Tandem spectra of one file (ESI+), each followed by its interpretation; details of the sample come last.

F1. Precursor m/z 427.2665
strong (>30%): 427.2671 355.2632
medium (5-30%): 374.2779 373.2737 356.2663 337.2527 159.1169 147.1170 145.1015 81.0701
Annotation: Ion formula C21H40NaO7+; adduct and structure open. This ion alone may not settle the call. It comes off at 3.9 min.

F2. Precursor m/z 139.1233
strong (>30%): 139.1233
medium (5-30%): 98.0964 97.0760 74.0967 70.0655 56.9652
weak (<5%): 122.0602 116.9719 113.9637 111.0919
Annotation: Tentative composition C8H15N2+. The call may need more than this one scan. It comes off at 4.0 min.
Assigned peaks: 70.0655: C4H8N+ (C4H7N lost); 74.0967: C4H12N+ (C4H3N lost); 97.0760: C5H9N2+ (C3H6 lost); 98.0964: C6H12N+ (C2H3N lost); 111.0919: C6H11N2+ (C2H4 lost); 139.1233: precursor

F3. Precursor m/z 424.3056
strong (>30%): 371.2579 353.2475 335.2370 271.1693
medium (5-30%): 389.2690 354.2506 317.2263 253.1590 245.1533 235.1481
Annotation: [M+NH4]+ of C24H38O5; best candidate, uncertain: 7-Ketodeoxycholic acid, CC(CCC(=O)O)C1CCC2C3C(=O)CC4CC(O)CCC4(C)C3CC(O)C12C. It comes off at 4.0 min.
Assigned peaks: 335.2370: C24H31O+ (H11NO4 lost); 353.2475: C24H33O2+ (H9NO3 lost); 371.2579: C24H35O3+ (2 H2O + NH3 lost); 389.2690: C24H37O4+ (H2O + NH3 lost)
Chance of each structure for C24H38O5 [M+NH4]+: 7-Ketodeoxycholic acid, CC(CCC(=O)O)C1CCC2C3C(=O)CC4CC(O)CCC4(C)C3CC(O)C12C, p=0.66; none of these, p=0.34

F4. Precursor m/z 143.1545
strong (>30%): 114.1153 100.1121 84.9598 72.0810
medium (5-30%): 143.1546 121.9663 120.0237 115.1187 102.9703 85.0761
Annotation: C8H19N2+; most likely C8H18N2 as [M+H]+. No structure assigned. It comes off at 4.0 min.
Assigned peaks: 72.0810: C4H10N+ (C4H9N lost); 85.0761: C4H9N2+ (C4H10 lost); 100.1121: C6H14N+ (C2H5N lost); 143.1546: precursor

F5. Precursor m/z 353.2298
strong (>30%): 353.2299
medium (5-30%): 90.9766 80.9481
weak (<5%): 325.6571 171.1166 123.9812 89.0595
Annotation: Tentative composition C18H34NaO5+. A better scan would help confirm this. It comes off at 4.1 min.

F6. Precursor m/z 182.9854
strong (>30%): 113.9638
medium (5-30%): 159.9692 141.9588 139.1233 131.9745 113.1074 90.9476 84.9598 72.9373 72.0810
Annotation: Likely inorganic or metal-containing ion. It comes off at 4.1 min.

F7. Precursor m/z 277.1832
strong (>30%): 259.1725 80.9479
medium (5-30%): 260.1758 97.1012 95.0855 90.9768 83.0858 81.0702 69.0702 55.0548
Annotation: C14H29O3S+; most likely C14H28O3S as [M+H]+. No structure assigned. It comes off at 4.1 min.
Assigned peaks: 55.0548: C4H7+; 69.0702: C5H9+; 81.0702: C6H9+; 83.0858: C6H11+; 95.0855: C7H11+; 97.1012: C7H13+; 259.1725: C14H27O2S+ (H2O lost)

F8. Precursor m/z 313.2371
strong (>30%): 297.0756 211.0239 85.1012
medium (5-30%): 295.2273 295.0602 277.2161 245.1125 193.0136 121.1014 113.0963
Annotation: Tentative composition C18H33O4+. Much of the strong signal is not assigned to this ion. It comes off at 4.1 min.

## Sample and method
Sample origin: Mus musculus
Instrument: Q Exactive
Preparation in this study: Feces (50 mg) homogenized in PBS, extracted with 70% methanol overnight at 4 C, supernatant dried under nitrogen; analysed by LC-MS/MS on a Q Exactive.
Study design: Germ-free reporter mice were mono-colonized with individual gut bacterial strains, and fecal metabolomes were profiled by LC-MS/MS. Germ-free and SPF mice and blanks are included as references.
Material: feces
Project: Mono-Colonized GF Reporter Mice
